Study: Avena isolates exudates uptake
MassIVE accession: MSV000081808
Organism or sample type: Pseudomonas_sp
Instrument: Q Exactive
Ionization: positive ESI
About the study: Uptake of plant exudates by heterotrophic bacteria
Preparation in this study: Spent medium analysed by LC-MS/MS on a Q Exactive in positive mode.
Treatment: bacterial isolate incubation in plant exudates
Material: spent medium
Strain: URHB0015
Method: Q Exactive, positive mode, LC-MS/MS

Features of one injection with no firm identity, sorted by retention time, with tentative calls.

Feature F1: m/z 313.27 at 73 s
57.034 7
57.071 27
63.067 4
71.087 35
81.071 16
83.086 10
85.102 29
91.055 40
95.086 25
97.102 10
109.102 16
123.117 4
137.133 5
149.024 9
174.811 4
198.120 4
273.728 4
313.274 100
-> Fragments with one fitting formula: 109.102 C8H13+, 97.102 C7H13+, 95.086 C7H11+, 91.055 C7H7+, 85.102 C6H13+, 83.086 C6H11+, 81.071 C6H9+, 71.087 C5H11+, 57.071 C4H9+, 57.034 C3H5O+. Often a marker: 91.055 (benzyl or tropylium); isomers are possible.

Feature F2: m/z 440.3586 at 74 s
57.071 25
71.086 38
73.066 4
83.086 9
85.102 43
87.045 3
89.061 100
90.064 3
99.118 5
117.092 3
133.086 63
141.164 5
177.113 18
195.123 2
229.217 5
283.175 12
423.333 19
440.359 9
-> Fragments with one fitting formula: 141.164 C10H21+, 99.118 C7H15+, 89.061 C4H9O2+, 85.102 C6H13+, 83.086 C6H11+, 71.086 C5H11+, 57.071 C4H9+. Often a marker: 89.061 (polyethylene glycol unit); isomers are possible.

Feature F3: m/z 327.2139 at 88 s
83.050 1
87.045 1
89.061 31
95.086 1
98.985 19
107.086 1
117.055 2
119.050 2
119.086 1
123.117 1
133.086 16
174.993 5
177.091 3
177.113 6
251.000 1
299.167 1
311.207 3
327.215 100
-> Fragments with one fitting formula: 89.061 C4H9O2+. Often a marker: 89.061 (polyethylene glycol unit); isomers are possible.

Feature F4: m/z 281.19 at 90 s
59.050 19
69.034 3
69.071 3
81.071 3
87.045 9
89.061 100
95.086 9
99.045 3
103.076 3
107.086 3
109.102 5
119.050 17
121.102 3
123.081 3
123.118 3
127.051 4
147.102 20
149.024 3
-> Fragments with one fitting formula: 95.086 C7H11+, 89.061 C4H9O2+, 59.050 C3H7O+. Often a marker: 89.061 (polyethylene glycol unit); isomers are possible.

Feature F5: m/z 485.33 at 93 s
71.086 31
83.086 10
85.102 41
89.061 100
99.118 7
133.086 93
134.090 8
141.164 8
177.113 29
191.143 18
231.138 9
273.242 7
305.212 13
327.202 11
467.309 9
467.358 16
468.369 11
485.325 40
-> Fragments with one fitting formula: 141.164 C10H21+, 99.118 C7H15+, 89.061 C4H9O2+, 85.102 C6H13+, 83.086 C6H11+, 71.086 C5H11+. Often a marker: 89.061 (polyethylene glycol unit); isomers are possible.

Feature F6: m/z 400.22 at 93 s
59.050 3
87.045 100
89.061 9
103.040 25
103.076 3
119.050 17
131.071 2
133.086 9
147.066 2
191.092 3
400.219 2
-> Fragments with one fitting formula: 103.040 C4H7O3+, 89.061 C4H9O2+, 87.045 C4H7O2+.

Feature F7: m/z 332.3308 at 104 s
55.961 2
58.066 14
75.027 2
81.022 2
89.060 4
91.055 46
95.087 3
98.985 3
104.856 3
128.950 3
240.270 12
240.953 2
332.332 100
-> Fragments with one fitting formula: 95.087 C7H11+, 91.055 C7H7+, 89.060 C4H9O2+, 58.066 C3H8N+. Often a marker: 91.055 (benzyl or tropylium); isomers are possible.

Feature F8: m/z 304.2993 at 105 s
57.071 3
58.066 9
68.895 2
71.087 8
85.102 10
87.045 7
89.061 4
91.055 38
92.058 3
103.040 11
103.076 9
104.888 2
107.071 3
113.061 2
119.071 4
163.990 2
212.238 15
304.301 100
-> Fragments with one fitting formula: 103.076 C5H11O2+, 103.040 C4H7O3+, 91.055 C7H7+, 89.061 C4H9O2+, 87.045 C4H7O2+, 85.102 C6H13+, 71.087 C5H11+, 58.066 C3H8N+, 57.071 C4H9+. Often a marker: 91.055 (benzyl or tropylium); isomers are possible.

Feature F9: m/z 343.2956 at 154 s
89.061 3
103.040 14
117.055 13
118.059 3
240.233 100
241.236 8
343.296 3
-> Fragments with one fitting formula: 117.055 C5H9O3+, 103.040 C4H7O3+.

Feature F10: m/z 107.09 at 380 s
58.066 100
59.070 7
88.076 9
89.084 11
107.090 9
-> Ion C4H12NO2+, likely [M+H]+ of C4H11NO2; structure open. What was isolated is the M+1 isotope of that ion.

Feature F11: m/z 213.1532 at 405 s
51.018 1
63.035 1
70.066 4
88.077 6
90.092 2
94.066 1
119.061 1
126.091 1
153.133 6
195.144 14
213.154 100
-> Not annotated.

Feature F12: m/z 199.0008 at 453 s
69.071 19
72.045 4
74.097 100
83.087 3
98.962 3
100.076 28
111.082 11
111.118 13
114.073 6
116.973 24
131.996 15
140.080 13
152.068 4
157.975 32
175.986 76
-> Likely metal adduct ion.

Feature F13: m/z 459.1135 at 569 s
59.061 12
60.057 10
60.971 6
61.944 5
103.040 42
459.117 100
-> Fragments with one fitting formula: 103.040 C4H7O3+, 59.061 C2H7N2+.

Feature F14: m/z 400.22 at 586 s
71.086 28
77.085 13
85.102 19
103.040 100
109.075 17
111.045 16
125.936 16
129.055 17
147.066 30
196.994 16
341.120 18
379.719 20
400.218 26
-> Fragments with one fitting formula: 111.045 C6H7O2+, 103.040 C4H7O3+, 85.102 C6H13+, 71.086 C5H11+.

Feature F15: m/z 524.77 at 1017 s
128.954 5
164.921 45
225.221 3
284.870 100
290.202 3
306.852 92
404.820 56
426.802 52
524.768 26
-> Likely inorganic or metal-containing ion.
